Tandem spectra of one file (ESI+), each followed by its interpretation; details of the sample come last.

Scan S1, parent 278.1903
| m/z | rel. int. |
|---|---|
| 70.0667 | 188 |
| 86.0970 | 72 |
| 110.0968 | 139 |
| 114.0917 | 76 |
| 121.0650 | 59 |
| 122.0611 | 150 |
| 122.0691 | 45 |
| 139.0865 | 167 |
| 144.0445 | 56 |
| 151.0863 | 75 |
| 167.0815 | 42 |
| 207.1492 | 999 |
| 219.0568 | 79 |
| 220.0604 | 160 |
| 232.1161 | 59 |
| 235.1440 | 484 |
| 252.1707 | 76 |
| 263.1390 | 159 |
Ion formula probably C20H24N+. The call may need more than this one scan. Some main peaks are unassigned, so the spectrum may be mixed. RT 545 s.

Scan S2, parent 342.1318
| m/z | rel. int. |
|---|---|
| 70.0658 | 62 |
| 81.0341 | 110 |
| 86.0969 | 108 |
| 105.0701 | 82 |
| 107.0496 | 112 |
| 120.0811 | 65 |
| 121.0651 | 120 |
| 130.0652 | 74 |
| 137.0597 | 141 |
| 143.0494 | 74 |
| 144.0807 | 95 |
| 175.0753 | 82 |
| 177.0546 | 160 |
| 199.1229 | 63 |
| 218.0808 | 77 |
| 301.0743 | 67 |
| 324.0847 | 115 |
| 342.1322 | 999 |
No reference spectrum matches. Tentative formulas, best first: C12H25NO8P+ (score 0.41, explains 77%). Fragments with one fitting formula: 144.0807 C10H10N+, 121.0651 C8H9O+, 107.0496 C7H7O+, 86.0969 C5H12N+, 81.0341 C5H5O+. RT 543 s.

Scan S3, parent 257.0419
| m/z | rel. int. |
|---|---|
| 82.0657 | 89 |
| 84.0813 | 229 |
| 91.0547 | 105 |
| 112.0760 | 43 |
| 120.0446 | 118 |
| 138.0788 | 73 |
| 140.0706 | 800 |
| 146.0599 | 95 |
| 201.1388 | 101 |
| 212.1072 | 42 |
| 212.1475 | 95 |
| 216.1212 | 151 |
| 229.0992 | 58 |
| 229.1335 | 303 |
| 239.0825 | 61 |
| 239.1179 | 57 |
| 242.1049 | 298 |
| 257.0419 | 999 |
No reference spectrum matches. Formula: undetermined. Fragments with one fitting formula: 140.0706 C7H10NO2+, 112.0760 C6H10NO+, 91.0547 C7H7+. RT 561 s.

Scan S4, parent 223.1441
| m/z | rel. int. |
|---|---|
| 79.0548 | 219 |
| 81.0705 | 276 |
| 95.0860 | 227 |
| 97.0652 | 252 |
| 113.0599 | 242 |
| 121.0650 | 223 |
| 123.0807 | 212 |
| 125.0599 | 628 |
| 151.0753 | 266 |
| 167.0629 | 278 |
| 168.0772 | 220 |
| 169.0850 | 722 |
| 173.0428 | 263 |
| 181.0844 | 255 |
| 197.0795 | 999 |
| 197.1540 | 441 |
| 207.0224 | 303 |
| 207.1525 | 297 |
Composition C12H19N2O2+; not identified further. Class: Carboxylic acids and derivatives. A better scan would help confirm this. (p = 0.96). RT 564 s.

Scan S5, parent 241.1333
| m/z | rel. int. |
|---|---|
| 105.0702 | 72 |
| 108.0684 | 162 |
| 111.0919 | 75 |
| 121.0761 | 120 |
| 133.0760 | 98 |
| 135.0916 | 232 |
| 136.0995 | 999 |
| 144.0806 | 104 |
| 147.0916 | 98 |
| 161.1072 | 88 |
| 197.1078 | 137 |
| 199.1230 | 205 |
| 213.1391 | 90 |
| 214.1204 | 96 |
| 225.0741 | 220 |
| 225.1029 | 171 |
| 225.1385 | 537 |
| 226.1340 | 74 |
C15H17N2O+; most likely C15H16N2O as [M+H]+. No structure assigned. (p = 0.77). RT 586 s.
Chance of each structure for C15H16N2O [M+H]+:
- 0.10 4-(1,3-dimethyl-2H-benzimidazol-2-yl)phenol, CN1c2ccccc2N(C)C1c1ccc(O)cc1
- 0.90 other

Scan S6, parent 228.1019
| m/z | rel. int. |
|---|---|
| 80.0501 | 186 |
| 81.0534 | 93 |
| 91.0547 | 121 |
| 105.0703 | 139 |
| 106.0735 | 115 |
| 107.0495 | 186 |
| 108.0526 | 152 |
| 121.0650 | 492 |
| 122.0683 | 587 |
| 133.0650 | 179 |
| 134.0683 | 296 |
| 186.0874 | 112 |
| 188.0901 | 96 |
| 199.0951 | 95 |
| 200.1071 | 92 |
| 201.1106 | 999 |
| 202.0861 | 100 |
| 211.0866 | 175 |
Ion formula probably C14H14NO2+. Another ion of the same compound would help confirm this. Some main peaks are unassigned, so the spectrum may be mixed. RT 556 s.

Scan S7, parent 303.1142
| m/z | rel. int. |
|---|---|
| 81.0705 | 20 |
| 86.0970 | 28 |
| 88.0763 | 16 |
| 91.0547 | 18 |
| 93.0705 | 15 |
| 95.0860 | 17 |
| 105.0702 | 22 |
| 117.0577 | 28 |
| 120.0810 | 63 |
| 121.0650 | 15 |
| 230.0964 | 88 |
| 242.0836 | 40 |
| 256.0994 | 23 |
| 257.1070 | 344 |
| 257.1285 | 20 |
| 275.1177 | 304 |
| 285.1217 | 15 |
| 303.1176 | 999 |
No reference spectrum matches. Formula: undetermined. Fragments with one fitting formula: 120.0810 C8H10N+, 105.0702 C8H9+, 91.0547 C7H7+, 86.0970 C5H12N+, 81.0705 C6H9+. RT 578 s.

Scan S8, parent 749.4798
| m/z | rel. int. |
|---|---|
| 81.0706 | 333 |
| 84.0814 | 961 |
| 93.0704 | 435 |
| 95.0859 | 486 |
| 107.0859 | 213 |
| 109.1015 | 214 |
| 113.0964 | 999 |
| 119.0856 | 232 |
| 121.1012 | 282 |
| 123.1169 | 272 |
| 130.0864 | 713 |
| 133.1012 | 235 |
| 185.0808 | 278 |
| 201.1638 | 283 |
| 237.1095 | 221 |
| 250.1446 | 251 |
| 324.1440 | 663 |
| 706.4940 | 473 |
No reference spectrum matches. Tentative formulas, best first: C37H69N2O13+ (score 0.14, explains 82%). Fragments with one fitting formula: 130.0864 C6H12NO2+, 113.0964 C7H13O+, 95.0859 C7H11+, 93.0704 C7H9+, 84.0814 C5H10N+. RT 567 s.

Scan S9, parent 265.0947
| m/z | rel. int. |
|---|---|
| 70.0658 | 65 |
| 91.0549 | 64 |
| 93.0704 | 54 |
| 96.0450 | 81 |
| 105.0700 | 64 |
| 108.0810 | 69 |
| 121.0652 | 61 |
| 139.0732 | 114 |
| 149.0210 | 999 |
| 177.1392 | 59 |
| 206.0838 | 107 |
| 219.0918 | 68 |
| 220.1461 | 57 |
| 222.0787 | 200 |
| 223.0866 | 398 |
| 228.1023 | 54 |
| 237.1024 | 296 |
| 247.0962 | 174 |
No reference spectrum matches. Formula: undetermined. Fragments with one fitting formula: 121.0652 C8H9O+, 108.0810 C7H10N+, 105.0700 C8H9+, 96.0450 C5H6NO+, 91.0549 C7H7+. RT 556 s.

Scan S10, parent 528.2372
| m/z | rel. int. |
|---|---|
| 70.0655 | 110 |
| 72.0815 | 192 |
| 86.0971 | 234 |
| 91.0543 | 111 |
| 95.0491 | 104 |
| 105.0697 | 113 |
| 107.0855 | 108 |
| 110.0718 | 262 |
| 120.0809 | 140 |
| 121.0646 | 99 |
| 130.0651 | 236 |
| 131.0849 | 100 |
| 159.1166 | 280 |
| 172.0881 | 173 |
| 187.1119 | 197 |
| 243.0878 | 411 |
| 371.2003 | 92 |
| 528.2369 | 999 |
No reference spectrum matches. Formula: undetermined. Fragments with one fitting formula: 159.1166 C12H15+, 130.0651 C9H8N+, 120.0809 C8H10N+, 110.0718 C5H8N3+, 105.0697 C8H9+. RT 548 s.

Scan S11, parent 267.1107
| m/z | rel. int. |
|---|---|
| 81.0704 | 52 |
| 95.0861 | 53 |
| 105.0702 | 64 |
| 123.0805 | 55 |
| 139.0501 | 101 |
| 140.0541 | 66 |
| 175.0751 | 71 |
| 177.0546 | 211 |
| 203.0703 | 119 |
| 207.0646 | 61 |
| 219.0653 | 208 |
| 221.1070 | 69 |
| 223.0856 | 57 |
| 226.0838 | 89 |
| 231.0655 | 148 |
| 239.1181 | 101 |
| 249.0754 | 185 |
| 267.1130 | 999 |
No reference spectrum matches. Formula: undetermined. Fragments with one fitting formula: 139.0501 C6H7N2O2+, 123.0805 C8H11O+, 105.0702 C8H9+, 95.0861 C7H11+, 81.0704 C6H9+. RT 558 s.

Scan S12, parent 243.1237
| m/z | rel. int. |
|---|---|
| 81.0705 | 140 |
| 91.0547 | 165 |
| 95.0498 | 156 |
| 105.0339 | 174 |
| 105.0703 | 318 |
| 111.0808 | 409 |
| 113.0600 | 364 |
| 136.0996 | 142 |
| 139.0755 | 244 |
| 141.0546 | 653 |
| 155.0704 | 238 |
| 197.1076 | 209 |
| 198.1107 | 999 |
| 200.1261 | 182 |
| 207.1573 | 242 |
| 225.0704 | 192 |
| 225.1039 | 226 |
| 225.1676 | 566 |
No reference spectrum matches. Formula: undetermined. Losses from the precursor: C5H8O4 to 111.0808, C6H10O5 to 81.0705. Fragments with one fitting formula: 155.0704 C8H11O3+, 141.0546 C7H9O3+, 113.0600 C6H9O2+, 111.0808 C7H11O+, 105.0703 C8H9+. RT 581 s.

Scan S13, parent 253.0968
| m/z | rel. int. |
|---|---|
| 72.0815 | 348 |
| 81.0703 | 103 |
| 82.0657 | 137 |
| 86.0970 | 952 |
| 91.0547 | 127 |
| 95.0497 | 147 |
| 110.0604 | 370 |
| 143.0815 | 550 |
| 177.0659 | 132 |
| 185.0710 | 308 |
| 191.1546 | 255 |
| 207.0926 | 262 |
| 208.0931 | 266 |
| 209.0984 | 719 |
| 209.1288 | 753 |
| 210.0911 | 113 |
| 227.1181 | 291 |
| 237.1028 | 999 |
Composition C15H13N2O2+; not identified further. A better scan would help confirm this. RT 563 s.

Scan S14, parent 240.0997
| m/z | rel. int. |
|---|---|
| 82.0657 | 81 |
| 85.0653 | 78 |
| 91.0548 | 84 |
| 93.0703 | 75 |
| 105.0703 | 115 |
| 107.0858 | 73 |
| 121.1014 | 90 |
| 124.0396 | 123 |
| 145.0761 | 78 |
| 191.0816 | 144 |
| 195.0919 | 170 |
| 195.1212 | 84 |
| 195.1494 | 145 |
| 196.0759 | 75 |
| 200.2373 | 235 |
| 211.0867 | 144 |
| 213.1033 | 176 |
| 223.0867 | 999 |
Ion formula probably C13H15NNaO2+. Another ion of the same compound would help confirm this. Some main peaks are unassigned, so the spectrum may be mixed. RT 572 s.

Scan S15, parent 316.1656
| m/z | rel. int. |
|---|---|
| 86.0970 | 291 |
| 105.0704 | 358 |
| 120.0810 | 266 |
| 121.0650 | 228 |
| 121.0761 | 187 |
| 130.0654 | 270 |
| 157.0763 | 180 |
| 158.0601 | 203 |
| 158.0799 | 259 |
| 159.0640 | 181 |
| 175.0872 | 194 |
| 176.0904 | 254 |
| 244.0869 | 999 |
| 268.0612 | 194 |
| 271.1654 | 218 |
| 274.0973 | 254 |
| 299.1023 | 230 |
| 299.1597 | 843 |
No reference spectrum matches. Formula: undetermined. Fragments with one fitting formula: 130.0654 C9H8N+, 121.0650 C8H9O+, 120.0810 C8H10N+, 105.0704 C8H9+, 86.0970 C5H12N+. RT 543 s.

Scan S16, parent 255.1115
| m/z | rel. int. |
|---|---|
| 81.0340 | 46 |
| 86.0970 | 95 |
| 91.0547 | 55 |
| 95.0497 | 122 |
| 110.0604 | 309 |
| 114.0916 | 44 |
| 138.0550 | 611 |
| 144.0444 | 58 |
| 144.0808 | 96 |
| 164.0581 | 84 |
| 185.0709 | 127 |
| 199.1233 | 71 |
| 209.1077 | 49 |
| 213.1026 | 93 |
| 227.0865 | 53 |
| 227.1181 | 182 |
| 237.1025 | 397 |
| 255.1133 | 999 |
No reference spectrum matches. Formula: undetermined. Losses from the precursor: H2O to 237.1025, CO to 227.1181. Fragments with one fitting formula: 144.0808 C10H10N+, 138.0550 C7H8NO2+, 110.0604 C6H8NO+, 95.0497 C6H7O+, 86.0970 C5H12N+. RT 551 s.

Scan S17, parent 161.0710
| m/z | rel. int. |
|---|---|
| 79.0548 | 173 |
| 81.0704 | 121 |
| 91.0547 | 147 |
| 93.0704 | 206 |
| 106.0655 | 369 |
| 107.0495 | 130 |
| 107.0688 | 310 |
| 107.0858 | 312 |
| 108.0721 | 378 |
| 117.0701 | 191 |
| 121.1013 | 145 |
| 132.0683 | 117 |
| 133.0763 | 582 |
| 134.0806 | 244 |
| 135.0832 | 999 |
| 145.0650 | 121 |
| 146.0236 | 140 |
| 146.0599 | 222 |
Fragments: 133.0763 C8H9N2+, 107.0495 C7H7O+, 106.0655 C7H8N+, 93.0704 C7H9+, 91.0547 C7H7+, 79.0548 C6H7+. Ion formula probably C9H9N2O+. Some main peaks are unassigned, so the spectrum may be mixed. RT 544 s.

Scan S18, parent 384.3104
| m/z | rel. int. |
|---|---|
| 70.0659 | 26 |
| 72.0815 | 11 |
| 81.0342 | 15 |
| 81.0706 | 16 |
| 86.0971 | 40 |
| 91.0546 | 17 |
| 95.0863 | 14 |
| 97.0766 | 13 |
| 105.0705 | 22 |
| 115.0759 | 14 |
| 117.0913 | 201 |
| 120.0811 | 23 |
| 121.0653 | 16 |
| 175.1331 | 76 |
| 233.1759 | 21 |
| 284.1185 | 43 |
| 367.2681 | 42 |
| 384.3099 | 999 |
Ion formula probably C22H42NO4+. (p = 0.58). RT 568 s.

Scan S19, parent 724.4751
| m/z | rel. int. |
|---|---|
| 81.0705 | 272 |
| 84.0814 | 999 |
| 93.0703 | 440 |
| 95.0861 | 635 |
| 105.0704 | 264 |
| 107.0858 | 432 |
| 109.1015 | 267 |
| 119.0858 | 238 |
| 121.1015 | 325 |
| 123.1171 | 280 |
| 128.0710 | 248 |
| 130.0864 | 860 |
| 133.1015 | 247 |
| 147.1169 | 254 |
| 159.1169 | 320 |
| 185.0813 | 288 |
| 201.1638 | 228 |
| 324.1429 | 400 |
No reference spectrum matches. Tentative formulas, best first: C36H71NO11P+ (score 0.42, explains 100%). Fragments with one fitting formula: 130.0864 C6H12NO2+, 107.0858 C8H11+, 95.0861 C7H11+, 93.0703 C7H9+, 84.0814 C5H10N+. RT 562 s.

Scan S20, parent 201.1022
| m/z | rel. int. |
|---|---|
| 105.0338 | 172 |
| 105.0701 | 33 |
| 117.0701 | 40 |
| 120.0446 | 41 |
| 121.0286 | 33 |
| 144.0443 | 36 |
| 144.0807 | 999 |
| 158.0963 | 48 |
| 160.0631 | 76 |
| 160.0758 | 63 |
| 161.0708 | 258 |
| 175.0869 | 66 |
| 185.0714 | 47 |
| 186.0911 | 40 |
Ion formula probably C12H13N2O+. (p = 0.77). RT 558 s.

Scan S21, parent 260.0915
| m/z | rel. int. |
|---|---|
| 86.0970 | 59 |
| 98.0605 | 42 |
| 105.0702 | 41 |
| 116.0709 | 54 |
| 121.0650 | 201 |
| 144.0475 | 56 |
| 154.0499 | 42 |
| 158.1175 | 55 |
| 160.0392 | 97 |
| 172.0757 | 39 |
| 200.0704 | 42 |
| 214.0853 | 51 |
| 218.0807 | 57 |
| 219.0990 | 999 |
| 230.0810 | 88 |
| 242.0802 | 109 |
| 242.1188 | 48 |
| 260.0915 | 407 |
Ion formula probably C14H14NO4+. Some main peaks are unassigned, so the spectrum may be mixed. RT 546 s.

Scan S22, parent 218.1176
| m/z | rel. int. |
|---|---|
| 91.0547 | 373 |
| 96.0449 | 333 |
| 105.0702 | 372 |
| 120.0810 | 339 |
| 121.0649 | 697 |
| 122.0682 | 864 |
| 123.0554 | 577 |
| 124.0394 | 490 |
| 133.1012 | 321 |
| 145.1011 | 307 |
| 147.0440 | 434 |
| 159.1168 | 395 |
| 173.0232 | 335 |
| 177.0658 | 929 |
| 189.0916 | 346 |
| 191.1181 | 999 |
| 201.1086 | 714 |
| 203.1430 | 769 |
C13H16NO2+; most likely C13H15NO2 as [M+H]+. No structure assigned. (p = 0.87). RT 557 s.

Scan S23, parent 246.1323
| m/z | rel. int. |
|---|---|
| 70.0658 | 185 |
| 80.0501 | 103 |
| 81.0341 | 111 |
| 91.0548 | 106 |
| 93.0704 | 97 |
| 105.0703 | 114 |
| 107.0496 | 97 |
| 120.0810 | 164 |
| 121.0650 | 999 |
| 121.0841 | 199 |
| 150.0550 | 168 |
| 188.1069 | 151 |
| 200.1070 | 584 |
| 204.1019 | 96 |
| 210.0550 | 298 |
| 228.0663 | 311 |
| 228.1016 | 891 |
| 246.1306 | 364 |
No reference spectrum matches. Formula: undetermined. Fragments with one fitting formula: 120.0810 C8H10N+, 105.0703 C8H9+, 91.0548 C7H7+, 81.0341 C5H5O+, 80.0501 C5H6N+. RT 562 s.

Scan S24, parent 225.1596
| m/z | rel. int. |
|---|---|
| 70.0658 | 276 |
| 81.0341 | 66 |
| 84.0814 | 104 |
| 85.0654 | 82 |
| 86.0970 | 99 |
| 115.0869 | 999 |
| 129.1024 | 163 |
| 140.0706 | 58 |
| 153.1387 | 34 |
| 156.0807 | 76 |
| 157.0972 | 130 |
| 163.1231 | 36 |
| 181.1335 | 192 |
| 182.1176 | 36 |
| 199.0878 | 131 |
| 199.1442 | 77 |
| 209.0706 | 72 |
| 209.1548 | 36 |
Ion formula probably C12H21N2O2+. Another ion of the same compound would help confirm this. (p = 0.69). RT 544 s.

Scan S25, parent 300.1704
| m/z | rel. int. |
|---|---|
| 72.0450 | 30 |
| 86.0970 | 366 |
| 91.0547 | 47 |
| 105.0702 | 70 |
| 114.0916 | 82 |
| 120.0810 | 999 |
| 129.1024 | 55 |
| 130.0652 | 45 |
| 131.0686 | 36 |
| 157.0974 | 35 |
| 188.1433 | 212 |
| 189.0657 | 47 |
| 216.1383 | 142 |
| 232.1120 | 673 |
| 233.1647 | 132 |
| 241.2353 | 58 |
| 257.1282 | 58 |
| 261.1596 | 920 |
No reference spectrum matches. Tentative formulas, best first: C17H22N3O2+ (score 0.80, explains 97%). If right, neutral C17H21N3O2, [M+H]+. Fragments with one fitting formula: 129.1024 C6H13N2O+, 120.0810 C8H10N+, 114.0916 C6H12NO+, 105.0702 C8H9+, 86.0970 C5H12N+. RT 566 s.

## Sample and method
Acquired on: Q Exactive
Medium: YMS
Extract: methanol
Run type: medium control
Data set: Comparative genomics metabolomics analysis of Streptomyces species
